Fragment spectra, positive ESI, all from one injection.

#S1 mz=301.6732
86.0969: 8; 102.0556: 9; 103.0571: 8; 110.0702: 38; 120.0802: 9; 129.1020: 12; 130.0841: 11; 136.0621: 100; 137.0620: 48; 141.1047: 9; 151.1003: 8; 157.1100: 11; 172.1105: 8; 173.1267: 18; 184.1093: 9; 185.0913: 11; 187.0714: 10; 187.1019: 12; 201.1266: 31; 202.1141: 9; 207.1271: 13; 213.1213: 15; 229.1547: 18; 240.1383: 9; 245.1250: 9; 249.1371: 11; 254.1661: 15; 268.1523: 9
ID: By mass alone: 86.0969 C5H12N+. No formula scored well. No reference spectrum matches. RT = 153 s

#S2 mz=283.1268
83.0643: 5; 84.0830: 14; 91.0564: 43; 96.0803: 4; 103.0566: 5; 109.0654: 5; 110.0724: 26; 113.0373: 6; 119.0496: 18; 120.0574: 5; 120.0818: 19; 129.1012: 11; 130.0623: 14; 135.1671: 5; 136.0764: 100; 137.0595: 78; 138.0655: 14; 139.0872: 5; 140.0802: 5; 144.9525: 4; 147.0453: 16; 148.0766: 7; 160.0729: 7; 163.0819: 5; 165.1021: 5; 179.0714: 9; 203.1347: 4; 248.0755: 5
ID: C13H19N2O5+; most likely C13H18N2O5 as [M+H]+. No structure assigned. This scan alone may not settle the call. Confidence 0.80. RT = 155 s.
Peak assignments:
- 179.0714 C10H11O3+ loss of C3H8N2O2
- 165.1021 C9H13N2O+ loss of C4H6O4
- 148.0766 C9H10NO+ loss of C4H9NO4
- 147.0453 C9H7O2+ loss of C4H12N2O3
- 139.0872 C7H11N2O+ loss of C6H8O4
- 137.0595 C8H9O2+ loss of C5H10N2O3
- 136.0764 C8H10NO+ loss of C5H9NO4
- 120.0818 C8H10N+ loss of C5H9NO5
- 119.0496 C8H7O+ loss of C5H12N2O4
- 109.0654 C7H9O+ loss of C6H10N2O4
- 96.0803 C6H10N+ loss of C7H9NO5

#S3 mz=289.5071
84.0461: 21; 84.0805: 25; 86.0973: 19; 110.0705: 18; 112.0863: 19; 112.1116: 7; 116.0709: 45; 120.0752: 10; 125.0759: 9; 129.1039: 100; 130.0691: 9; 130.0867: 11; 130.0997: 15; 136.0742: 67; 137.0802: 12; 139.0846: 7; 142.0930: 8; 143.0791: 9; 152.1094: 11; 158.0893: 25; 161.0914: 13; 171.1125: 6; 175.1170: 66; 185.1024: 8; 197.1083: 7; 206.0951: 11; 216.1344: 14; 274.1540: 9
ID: By mass alone: 86.0973 C5H12N+, 84.0805 C5H10N+. Commonly read as 86.0973 (leucine or isoleucine immonium), 84.0805 (lysine or pipecolate immonium), though other structures fit. No formula scored well. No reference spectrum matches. RT = 156 s

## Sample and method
Source: Mus musculus
Acquired on: maXis 4G
Preparation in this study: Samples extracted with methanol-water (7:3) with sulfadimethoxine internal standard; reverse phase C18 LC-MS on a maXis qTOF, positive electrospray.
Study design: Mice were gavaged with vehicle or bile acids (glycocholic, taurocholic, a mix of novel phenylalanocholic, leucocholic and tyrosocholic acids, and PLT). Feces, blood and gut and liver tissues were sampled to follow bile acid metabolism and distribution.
Run details: material: stomach; treatment: glycocholic acid gavage; extract: methanol-water (7:3)
Data set: Bile acids gavage experiment
Accession: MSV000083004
